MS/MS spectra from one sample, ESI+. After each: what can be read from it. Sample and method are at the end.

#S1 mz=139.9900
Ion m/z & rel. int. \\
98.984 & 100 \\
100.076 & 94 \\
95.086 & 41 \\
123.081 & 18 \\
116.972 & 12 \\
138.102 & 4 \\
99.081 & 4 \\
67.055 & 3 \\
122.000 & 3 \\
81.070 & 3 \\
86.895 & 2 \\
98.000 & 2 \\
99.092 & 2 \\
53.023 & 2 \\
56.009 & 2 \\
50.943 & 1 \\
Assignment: Unassigned. tR 1318 s.

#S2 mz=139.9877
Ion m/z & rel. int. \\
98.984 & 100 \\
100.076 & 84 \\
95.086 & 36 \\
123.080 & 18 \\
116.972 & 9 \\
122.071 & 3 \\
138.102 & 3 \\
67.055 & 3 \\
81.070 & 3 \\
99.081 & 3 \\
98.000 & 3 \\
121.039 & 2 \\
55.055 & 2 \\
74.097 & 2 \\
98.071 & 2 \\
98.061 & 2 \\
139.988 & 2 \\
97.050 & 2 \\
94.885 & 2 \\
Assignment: Not annotated. tR 1319 s.

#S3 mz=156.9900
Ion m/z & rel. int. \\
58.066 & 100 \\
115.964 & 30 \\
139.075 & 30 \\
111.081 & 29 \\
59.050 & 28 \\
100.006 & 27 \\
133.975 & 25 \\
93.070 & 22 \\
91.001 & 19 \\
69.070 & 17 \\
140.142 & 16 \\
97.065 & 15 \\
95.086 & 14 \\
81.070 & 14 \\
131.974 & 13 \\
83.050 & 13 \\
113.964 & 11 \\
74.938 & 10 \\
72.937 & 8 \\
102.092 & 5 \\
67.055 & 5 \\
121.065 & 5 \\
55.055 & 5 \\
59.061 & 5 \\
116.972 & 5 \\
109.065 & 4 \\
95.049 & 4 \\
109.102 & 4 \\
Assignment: Unassigned. tR 1318 s.

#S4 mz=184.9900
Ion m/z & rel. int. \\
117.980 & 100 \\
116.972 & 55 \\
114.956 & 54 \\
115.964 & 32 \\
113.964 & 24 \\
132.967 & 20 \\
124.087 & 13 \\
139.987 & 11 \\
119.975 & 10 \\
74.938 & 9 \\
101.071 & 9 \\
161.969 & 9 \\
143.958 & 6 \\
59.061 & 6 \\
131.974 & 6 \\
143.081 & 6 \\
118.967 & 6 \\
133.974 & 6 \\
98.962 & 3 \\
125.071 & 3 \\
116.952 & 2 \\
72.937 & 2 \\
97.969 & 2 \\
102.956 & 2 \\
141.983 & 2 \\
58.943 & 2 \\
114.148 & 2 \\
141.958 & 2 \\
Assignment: Reads as inorganic or metal-containing ion. Confidence 0.80. tR 1304 s.

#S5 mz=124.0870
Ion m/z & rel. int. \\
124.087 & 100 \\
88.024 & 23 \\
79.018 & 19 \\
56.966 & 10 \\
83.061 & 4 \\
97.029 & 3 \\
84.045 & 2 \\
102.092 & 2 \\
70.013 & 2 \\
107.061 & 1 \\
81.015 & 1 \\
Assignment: Ion formula probably C6H10N3+. Possibly formed in the source. tR 1319 s.

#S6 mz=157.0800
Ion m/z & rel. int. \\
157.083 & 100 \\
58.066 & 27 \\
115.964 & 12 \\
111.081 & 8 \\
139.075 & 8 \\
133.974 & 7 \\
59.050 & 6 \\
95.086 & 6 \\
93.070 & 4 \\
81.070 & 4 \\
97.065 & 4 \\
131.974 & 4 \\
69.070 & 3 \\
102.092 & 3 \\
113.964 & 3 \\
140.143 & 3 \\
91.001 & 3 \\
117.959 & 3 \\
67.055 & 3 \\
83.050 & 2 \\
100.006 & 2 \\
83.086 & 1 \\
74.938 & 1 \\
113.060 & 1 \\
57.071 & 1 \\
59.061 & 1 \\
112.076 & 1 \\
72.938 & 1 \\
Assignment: Fragments with one fitting formula: 95.086 C7H11+, 93.070 C7H9+, 83.086 C6H11+, 81.070 C6H9+, 69.070 C5H9+, 67.055 C5H7+, 58.066 C3H8N+. tR 1311 s.

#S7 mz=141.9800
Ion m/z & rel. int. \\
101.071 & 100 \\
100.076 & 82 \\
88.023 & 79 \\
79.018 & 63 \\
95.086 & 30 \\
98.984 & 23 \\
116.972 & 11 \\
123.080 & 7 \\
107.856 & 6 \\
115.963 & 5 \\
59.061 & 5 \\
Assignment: Fragments with one fitting formula: 79.018 C5H3O+. tR 1302 s.

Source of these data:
Instrument: Q Exactive
Preparation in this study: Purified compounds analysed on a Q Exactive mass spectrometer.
Run type: standard
Method: Q Exactive
Title: Theonella swinhoei standards
Accession: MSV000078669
